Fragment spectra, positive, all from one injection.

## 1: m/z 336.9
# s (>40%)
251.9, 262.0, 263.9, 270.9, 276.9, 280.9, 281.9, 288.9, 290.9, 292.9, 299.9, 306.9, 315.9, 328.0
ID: Likely inorganic or metal-containing ion. Estimated probability 0.65. It comes off at 7.5 min.

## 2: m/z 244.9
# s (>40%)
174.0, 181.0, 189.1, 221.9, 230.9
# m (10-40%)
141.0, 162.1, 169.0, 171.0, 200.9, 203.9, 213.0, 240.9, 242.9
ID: Likely inorganic or metal-containing ion. Estimated probability 0.65. It comes off at 7.3 min.

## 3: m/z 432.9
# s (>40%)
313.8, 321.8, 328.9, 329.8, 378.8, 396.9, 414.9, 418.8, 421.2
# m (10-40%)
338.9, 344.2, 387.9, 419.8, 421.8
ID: Likely inorganic or metal-containing ion. Estimated probability 0.65. It comes off at 6.4 min.

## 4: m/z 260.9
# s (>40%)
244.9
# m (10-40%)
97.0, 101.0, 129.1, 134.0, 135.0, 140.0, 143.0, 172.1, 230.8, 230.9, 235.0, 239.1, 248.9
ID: Likely inorganic or metal-containing ion. Estimated probability 0.65. It comes off at 6.4 min.

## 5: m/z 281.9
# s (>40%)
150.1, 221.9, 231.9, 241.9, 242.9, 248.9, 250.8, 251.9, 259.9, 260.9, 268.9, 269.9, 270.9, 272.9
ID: Likely inorganic or metal-containing ion. Estimated probability 0.65. It comes off at 6.2 min.

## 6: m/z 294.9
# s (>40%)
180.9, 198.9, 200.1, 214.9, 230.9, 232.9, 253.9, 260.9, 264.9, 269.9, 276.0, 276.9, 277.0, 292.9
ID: Likely inorganic or metal-containing ion. Estimated probability 0.65. It comes off at 7.2 min.

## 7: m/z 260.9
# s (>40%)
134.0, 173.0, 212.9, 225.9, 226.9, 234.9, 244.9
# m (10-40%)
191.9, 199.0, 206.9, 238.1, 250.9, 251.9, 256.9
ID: Likely inorganic or metal-containing ion. Estimated probability 0.65. It comes off at 7.1 min.

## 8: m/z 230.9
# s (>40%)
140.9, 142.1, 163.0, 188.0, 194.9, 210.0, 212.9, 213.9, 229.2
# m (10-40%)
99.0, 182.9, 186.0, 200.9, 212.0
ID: Likely inorganic or metal-containing ion. Estimated probability 0.65. It comes off at 6.6 min.

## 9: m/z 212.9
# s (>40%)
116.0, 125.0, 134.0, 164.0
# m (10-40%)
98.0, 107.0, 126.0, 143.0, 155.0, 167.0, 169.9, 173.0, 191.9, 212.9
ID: Tentative composition C5H3NaO2PS2+. It comes off at 7.1 min.

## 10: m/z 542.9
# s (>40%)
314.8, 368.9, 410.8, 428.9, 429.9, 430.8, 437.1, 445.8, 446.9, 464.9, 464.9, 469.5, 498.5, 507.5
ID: Likely inorganic or metal-containing ion. Estimated probability 0.65. It comes off at 6.3 min.

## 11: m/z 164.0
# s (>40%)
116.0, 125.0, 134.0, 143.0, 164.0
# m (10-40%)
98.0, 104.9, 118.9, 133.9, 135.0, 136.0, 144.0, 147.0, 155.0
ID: Likely inorganic or metal-containing ion. Estimated probability 0.80. It comes off at 7.2 min.

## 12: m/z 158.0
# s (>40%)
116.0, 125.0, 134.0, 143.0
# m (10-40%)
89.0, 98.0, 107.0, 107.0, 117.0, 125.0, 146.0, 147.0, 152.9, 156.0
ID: Likely inorganic or metal-containing ion. Estimated probability 0.80. It comes off at 7.3 min.

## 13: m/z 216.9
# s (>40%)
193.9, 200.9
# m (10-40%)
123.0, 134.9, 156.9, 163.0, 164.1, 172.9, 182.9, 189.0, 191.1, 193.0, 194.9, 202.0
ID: Likely inorganic or metal-containing ion. Estimated probability 0.65. It comes off at 7.4 min.

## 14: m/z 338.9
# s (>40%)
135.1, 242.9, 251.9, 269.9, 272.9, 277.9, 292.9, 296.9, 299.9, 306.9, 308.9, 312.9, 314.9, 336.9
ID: Likely inorganic or metal-containing ion. Estimated probability 0.65. It comes off at 7.2 min.

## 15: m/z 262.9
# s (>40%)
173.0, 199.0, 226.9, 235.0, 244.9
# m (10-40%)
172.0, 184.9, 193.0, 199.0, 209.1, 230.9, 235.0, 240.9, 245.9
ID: Likely inorganic or metal-containing ion. Estimated probability 0.65. It comes off at 6.6 min.

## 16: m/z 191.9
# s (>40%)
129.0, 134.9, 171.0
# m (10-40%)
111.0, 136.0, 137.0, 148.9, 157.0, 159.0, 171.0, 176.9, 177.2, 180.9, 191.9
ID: Likely inorganic or metal-containing ion. Estimated probability 0.65. It comes off at 6.6 min.

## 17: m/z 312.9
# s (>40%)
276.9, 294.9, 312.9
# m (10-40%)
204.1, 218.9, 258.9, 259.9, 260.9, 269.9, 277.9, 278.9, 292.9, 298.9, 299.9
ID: Likely inorganic or metal-containing ion. Estimated probability 0.65. It comes off at 7.1 min.

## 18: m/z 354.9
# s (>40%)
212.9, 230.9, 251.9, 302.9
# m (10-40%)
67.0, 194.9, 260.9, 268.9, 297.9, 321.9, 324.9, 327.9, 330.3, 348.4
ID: Likely inorganic or metal-containing ion. Estimated probability 0.65. It comes off at 7.1 min.

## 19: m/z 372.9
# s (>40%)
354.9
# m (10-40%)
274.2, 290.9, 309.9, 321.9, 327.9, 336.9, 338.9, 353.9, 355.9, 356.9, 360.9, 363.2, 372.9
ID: Likely inorganic or metal-containing ion. Estimated probability 0.65. It comes off at 7.5 min.

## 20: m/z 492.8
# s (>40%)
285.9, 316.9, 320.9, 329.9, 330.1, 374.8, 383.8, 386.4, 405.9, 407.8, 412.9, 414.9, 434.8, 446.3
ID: Likely inorganic or metal-containing ion. Estimated probability 0.65. It comes off at 6.4 min.

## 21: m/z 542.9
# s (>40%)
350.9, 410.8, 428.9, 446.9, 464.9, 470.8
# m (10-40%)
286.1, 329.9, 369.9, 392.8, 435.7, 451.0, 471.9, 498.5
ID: Likely inorganic or metal-containing ion. Estimated probability 0.65. It comes off at 7.2 min.

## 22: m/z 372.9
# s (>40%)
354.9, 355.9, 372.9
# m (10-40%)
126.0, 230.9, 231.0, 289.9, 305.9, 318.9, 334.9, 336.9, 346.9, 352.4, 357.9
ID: Likely inorganic or metal-containing ion. Estimated probability 0.65. It comes off at 6.9 min.

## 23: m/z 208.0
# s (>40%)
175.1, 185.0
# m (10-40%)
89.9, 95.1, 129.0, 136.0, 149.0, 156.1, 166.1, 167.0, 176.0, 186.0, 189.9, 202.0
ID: Likely inorganic or metal-containing ion. Estimated probability 0.65. It comes off at 7.4 min.

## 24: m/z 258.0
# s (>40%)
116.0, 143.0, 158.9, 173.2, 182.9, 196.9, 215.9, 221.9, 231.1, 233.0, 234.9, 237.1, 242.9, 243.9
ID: Likely inorganic or metal-containing ion. Estimated probability 0.65. It comes off at 7.2 min.

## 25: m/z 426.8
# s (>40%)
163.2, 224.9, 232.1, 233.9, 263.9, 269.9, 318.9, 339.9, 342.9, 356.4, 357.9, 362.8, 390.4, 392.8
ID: Likely inorganic or metal-containing ion. Estimated probability 0.65. It comes off at 6.4 min.

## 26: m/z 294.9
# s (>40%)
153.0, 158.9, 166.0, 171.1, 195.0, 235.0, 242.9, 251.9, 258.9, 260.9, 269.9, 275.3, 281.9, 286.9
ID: Likely inorganic or metal-containing ion. Estimated probability 0.65. It comes off at 6.3 min.

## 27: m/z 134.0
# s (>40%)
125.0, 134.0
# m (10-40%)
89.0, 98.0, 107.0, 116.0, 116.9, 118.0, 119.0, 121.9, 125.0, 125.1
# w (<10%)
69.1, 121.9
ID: Likely inorganic or metal-containing ion. This scan alone may not settle the call. Estimated probability 0.59. It comes off at 6.2 min.

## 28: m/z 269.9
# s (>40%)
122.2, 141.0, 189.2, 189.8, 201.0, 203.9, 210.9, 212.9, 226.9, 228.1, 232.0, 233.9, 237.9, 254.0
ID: Likely inorganic or metal-containing ion. Estimated probability 0.65. It comes off at 6.6 min.

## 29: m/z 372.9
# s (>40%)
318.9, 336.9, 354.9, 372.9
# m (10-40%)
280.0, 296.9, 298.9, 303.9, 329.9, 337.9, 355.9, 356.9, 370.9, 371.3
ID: Likely inorganic or metal-containing ion. Estimated probability 0.65. It comes off at 6.5 min.

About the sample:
Instrument: maXis
Run type: medium control
Dose: 2 mg per 100 uL
Material: plant feed
Dataset: Autism MIA mouse model 20140808
